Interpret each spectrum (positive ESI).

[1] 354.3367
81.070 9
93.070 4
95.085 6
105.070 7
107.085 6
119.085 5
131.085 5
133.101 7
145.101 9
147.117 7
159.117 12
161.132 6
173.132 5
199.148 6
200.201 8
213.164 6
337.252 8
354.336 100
Tentative formulas, best first: C22H44NO2+ (score 0.53, explains 81%). Top candidate: [M+H]+ of C22H43NO2. By mass alone: 147.117 C11H15+, 145.101 C11H13+, 133.101 C10H13+, 131.085 C10H11+, 107.085 C8H11+, 105.070 C8H9+, 95.085 C7H11+, 81.070 C6H9+. tR 271 s.

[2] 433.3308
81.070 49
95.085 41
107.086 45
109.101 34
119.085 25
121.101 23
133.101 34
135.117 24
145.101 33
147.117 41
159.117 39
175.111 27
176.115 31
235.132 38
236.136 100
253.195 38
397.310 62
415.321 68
Likely formula C27H48O6 ([M+H-2H2O]+, ion C27H45O4+). Class: Steroids and steroid derivatives. tR 271 s.

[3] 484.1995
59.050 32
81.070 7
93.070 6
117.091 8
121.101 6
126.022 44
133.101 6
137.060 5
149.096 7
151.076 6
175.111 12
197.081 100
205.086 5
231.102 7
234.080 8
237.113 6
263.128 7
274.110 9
Tentative formulas, best first: C23H34NO8S+ (score 0.78, explains 97%). By mass alone: 151.076 C9H11O2+, 149.096 C10H13O+, 133.101 C10H13+, 121.101 C9H13+, 117.091 C6H13O2+, 93.070 C7H9+, 81.070 C6H9+, 59.050 C3H7O+. tR 273 s.

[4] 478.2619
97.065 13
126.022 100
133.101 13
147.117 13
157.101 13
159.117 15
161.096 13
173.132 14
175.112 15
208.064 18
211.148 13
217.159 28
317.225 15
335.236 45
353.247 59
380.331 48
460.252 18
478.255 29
Likely formula C26H39NO5S ([M+H]+, ion C26H40NO5S+). tR 283 s.
Structure candidates, most likely first: CC(CCC(=O)NCCS(=O)(=O)O)C1CCC2C3C=CC4=CC(=O)CCC4(C)C3CCC12C as [M+H]+ (in silico), p=0.16 | CC(CCC(=O)NCCS(=O)(=O)O)C1CCC2C3C(O)CC4=CC(=O)CCC4(C)C3CCC12C as [M+H-H2O]+, p=0.05 | something else, p=0.79

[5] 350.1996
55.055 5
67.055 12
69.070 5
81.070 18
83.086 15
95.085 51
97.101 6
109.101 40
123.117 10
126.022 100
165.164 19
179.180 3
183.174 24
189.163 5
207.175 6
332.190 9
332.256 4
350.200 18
Likely formula C16H31NO5S ([M+H]+, ion C16H32NO5S+). Class: Fatty Acyls. tR 285 s.

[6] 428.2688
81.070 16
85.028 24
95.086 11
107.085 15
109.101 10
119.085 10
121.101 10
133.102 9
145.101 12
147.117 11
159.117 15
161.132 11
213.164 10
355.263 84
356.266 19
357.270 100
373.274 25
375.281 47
By mass alone: 161.132 C12H17+, 159.117 C12H15+, 147.117 C11H15+, 145.101 C11H13+, 107.085 C8H11+, 95.086 C7H11+, 85.028 C4H5O2+, 81.070 C6H9+. tR 297 s.

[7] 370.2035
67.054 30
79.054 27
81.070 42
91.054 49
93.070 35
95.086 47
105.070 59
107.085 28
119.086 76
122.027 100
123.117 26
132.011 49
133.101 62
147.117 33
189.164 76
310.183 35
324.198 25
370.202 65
Tentative formulas, best first: C19H32NO4S+ (score 0.65, explains 96%). Top candidate: [M+H]+ of C19H31NO4S. Losses from the precursor: CH2O2 to 324.198, C2H4O2 to 310.183. By mass alone: 147.117 C11H15+, 133.101 C10H13+, 119.086 C9H11+, 105.070 C8H9+, 95.086 C7H11+, 93.070 C7H9+, 91.054 C7H7+, 81.070 C6H9+. Possible markers: 91.054 (benzyl or tropylium). tR 298 s.

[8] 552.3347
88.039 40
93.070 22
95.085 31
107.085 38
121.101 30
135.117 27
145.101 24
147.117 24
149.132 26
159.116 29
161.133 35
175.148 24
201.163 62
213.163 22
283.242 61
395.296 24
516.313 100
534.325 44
Ion formula probably C30H50NO6S+. tR 304 s.

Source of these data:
Source given for the study: environmental samples
Acquired on: Q Exactive
Sample: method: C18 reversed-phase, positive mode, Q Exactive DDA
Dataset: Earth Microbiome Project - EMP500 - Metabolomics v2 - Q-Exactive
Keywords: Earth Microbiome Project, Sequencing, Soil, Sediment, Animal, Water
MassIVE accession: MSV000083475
